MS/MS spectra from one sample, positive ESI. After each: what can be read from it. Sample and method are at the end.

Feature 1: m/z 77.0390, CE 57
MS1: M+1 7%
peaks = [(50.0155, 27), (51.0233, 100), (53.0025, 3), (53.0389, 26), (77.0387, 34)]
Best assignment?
[M+H-H2O]+ of C6H6O; best candidate, uncertain: Phenol, Oc1ccccc1. Estimated probability 0.61. Retention time: 8.0 min.
Fragment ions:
- 50.0155 C4H2+•
- 51.0233 C4H3+
- 77.0387 C6H5+ precursor
Structure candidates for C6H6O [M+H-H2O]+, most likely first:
- 0.61 Phenol, Oc1ccccc1
- 0.39 something else

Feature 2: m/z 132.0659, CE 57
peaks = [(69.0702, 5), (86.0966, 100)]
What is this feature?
Ion formula C5H10NO3+; adduct and structure open. This scan alone may not settle the call. Much of the strong signal is not assigned to this ion. The spectrum may be mixed. Retention time: 8.2 min.

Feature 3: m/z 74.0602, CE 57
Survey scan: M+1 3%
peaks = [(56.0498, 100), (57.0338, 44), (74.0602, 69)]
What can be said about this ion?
Ion C3H8NO+, likely [M+H]+ of C3H7NO; structure open. Estimated probability 0.89. Retention time: 8.2 min.
Fragment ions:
- 56.0498 C3H6N+
- 57.0338 C3H5O+
- 74.0602 C3H8NO+ precursor
Structure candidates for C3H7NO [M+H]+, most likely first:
- 0.19 Aminoacetone, CC(=O)CN
- 0.09 Propanamide, CCC(N)=O
- 0.03 2-aminoprop-2-en-1-ol, C=C(N)CO
- 0.69 something else

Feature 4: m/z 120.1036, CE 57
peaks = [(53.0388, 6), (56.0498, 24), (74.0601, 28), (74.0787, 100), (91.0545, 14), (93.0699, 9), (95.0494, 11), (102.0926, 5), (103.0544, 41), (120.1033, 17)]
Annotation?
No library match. No confident formula. Low-mass fragments fit 74.0601 C3H8NO+. The spectrum may be mixed. Retention time: 8.1 min.

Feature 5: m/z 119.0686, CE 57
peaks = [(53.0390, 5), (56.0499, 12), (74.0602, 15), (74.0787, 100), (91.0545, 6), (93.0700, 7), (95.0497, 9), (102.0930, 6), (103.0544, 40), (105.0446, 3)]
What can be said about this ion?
Ion formula C8H8N+; adduct and structure open. The selected precursor is its M+1 isotope peak. The spectrum may be mixed. Retention time: 7.9 min.

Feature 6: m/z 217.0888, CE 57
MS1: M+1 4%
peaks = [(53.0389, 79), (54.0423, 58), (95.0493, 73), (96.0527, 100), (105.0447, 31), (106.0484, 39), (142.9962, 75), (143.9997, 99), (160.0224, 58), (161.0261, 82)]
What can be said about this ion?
Reads as magnesium adduct ion (MgC4H16N3O4Na+). Estimated probability 0.55. Retention time: 8.0 min.

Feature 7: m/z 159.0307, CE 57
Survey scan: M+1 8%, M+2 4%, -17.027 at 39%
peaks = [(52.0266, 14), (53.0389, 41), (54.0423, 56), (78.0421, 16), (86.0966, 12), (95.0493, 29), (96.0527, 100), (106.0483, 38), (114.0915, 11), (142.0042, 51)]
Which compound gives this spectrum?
Ion formula C6H8NO2S+; adduct and structure open. The selected precursor is its M+1 isotope peak. Retention time: 7.9 min.

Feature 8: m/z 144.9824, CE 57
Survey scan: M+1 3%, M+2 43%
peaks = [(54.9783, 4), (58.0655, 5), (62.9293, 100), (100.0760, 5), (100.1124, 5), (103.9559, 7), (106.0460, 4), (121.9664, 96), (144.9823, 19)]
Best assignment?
Likely inorganic or metal-containing ion. Estimated probability 0.80. Retention time: 8.0 min.

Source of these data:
Study organism: Eggerthella lenta
MS platform: Thermo Q Exactive HF hybrid Orbitrap
Run details: strain: 2243; material: Bacterial culture supernatant; time: 56; time point: TP4; chromatography: HILIC; ACQUITY UPLC BEH Amide (150 x 2.1mm,1.7um); arg group: R
Project: Time course 3: Growth of Eggerthella lenta in defined media with some samples receiving 13C6 stable isotope labeled arginine (intracellular samples)
